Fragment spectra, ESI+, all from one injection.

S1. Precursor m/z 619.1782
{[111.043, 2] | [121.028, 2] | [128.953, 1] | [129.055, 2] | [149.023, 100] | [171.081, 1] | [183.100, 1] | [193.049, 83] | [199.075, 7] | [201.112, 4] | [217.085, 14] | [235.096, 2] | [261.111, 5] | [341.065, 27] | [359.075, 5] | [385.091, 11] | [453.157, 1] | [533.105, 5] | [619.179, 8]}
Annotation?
Ion formula probably C33H31O12+. Another ion of the same compound would help confirm this. Estimated probability 0.67. Observed at 11.7 min.
Annotated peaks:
619.179 C33H31O12+ (precursor)
533.105 C28H21O11+ loss of C5H10O
385.091 C20H17O8+
359.075 C18H15O8+
341.065 C18H13O7+
261.111 C15H17O4+
217.085 C13H13O3+
199.075 C13H11O2+
193.049 C10H9O4+
149.023 C8H5O3+

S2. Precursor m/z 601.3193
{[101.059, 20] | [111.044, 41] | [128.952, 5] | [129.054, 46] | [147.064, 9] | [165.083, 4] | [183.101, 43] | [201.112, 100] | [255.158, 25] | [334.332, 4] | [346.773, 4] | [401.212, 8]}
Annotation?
[M+H]+ of C30H48O12, probably (AA-BD)3 cyclic, O=C1CCCCC(=O)OCCCCOC(=O)CCCCC(=O)OCCCCOC(=O)CCCCC(=O)OCCCCO1. Likely class: Carboxylic acids and derivatives. Estimated probability 0.81. Observed at 11.1 min.
Annotated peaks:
255.158 C14H23O4+
201.112 C10H17O4+
183.101 C10H15O3+
147.064 C6H11O4+
129.054 C6H9O3+
111.044 C6H7O2+
101.059 C5H9O2+
Ranked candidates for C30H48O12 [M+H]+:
(AA-BD)3 cyclic, O=C1CCCCC(=O)OCCCCOC(=O)CCCCC(=O)OCCCCOC(=O)CCCCC(=O)OCCCCO1, p=81%
none of these, p=19%

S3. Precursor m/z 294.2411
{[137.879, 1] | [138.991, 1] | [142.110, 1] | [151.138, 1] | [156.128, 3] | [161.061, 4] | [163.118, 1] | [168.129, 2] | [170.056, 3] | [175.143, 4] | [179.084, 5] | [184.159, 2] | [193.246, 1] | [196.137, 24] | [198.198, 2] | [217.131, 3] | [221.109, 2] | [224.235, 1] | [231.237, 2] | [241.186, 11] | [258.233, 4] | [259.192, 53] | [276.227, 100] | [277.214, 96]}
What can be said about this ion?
Composition C18H32NO2+; not identified further. Observed at 10.9 min.

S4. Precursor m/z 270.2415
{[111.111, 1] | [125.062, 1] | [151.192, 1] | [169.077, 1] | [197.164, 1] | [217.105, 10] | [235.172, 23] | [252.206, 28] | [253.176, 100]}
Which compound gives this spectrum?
Composition C16H32NO2+; not identified further. A better scan would help confirm this. Some main peaks are unassigned, so the spectrum may be mixed. Observed at 11.4 min.

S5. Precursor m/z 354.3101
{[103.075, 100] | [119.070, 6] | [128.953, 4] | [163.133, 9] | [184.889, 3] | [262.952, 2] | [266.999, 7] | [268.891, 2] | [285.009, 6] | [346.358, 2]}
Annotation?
Likely siloxane background ion. A better scan would help confirm this. Estimated probability 0.93. Observed at 11.0 min.

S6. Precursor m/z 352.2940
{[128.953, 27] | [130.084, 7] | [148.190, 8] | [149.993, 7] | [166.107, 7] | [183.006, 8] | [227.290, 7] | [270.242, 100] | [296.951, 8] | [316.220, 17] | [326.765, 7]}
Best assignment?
Ion formula probably C20H38N3O2+. A better scan would help confirm this. Estimated probability 0.77. Observed at 11.0 min.
Annotated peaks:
270.242 C16H32NO2+ loss of C4H6N2

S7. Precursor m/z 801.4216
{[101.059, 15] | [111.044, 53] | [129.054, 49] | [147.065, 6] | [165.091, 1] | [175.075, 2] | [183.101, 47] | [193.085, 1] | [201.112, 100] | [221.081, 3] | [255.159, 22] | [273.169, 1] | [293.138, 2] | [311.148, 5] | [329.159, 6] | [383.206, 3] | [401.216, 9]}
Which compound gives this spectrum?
Ion formula probably C40H65O16+. Estimated probability 0.82. Observed at 11.2 min.
Annotated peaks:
401.216 C20H33O8+
329.159 C16H25O7+
311.148 C16H23O6+
255.159 C14H23O4+
201.112 C10H17O4+
183.101 C10H15O3+
147.065 C6H11O4+
129.054 C6H9O3+
111.044 C6H7O2+
101.059 C5H9O2+
Ranked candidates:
(AA-BD)2 cylic, O=C1CCCCC(=O)OCCCCOC(=O)CCCCC(=O)OCCCCO1 as [2M+H]+, p=17%
O=C1CCCCC(=O)OCCCCOC(=O)CCCCC(=O)OCCCCOC(=O)CCCCC(=O)OCCCCOC(=O)CCCCC(=O)OCCCCO1 as [M+H]+, p=11%
CC1COC(=O)CCCCC(=O)OCC(C)COC(=O)CCCCC(=O)OC1 as [2M+H]+ (in silico), p=3%
CC1OC(=O)CCCCC(=O)OC(C)C(C)OC(=O)CCCCC(=O)OC1C as [2M+H]+ (in silico), p=3%
none of these, p=66%

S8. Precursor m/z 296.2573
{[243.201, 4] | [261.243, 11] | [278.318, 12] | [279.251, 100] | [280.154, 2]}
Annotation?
Composition C18H34NO2+; not identified further. A better scan would help confirm this. Some main peaks are unassigned, so the spectrum may be mixed. Observed at 11.7 min.

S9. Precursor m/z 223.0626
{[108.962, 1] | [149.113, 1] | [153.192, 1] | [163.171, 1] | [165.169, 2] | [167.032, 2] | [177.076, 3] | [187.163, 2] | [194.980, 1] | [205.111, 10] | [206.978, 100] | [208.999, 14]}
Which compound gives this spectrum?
Likely siloxane background ion. A better scan would help confirm this. Estimated probability 0.93. Observed at 11.3 min.

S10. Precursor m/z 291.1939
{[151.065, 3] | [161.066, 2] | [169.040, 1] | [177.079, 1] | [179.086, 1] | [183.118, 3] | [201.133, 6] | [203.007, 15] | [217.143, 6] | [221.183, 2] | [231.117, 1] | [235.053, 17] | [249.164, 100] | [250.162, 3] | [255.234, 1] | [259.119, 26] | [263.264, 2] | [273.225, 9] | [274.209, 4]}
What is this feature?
Composition C18H27O3+; not identified further. A better scan would help confirm this. Some main peaks are unassigned, so the spectrum may be mixed. Observed at 11.7 min.

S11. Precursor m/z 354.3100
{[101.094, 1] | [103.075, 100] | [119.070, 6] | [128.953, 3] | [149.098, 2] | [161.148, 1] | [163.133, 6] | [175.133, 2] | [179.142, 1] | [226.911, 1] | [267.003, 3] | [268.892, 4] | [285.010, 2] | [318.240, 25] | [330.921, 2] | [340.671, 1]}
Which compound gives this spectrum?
Likely siloxane background ion. A better scan would help confirm this. Estimated probability 0.93. Observed at 12.0 min.

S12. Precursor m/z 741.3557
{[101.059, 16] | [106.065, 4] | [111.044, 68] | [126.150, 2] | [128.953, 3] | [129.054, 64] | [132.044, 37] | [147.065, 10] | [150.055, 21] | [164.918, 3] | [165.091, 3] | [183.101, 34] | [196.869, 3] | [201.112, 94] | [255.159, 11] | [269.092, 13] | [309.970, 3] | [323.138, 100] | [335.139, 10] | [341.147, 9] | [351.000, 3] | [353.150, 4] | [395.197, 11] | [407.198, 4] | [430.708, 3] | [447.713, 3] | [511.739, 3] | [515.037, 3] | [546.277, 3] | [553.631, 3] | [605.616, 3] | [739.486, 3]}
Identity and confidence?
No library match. Candidate ion formulas, none certain: C39H53N2O12+ 0.20. By mass alone: 129.054 C6H9O3+, 111.044 C6H7O2+, 101.059 C5H9O2+. Observed at 10.6 min.

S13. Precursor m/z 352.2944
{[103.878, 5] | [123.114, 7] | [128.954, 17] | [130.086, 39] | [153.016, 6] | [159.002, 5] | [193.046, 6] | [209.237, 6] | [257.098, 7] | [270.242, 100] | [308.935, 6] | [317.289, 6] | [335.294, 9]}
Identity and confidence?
Ion formula probably C20H38N3O2+. A better scan would help confirm this. Estimated probability 0.73. Observed at 12.0 min.
Annotated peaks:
270.242 C16H32NO2+ loss of C4H6N2
130.086 C6H12NO2+

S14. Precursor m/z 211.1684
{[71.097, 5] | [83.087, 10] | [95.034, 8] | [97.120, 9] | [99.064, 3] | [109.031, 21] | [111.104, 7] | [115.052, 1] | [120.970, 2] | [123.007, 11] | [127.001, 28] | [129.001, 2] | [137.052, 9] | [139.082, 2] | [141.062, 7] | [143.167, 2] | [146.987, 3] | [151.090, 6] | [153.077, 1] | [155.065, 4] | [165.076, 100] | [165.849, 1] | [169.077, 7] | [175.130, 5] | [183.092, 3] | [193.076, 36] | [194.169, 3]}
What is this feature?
Composition C13H23O2+; not identified further. A better scan would help confirm this. Some main peaks are unassigned, so the spectrum may be mixed. Observed at 11.5 min.

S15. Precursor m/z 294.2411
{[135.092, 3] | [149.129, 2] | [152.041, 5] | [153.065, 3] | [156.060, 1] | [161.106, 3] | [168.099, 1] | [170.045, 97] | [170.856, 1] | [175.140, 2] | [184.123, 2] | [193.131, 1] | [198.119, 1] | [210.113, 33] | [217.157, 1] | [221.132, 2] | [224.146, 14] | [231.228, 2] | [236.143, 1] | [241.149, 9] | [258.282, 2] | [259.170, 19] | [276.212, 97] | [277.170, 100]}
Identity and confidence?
Ion formula probably C18H32NO2+. Some main peaks are unassigned, so the spectrum may be mixed. Observed at 12.0 min.

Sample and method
Sample origin: Homo sapiens
MS platform: LTQ Orbitrap Velos
Run details: method: lipidomics, positive mode; treatment: MERS-CoV expressing RFP infection; material: Calu-3 2B4 cells; time: 7 hours
Data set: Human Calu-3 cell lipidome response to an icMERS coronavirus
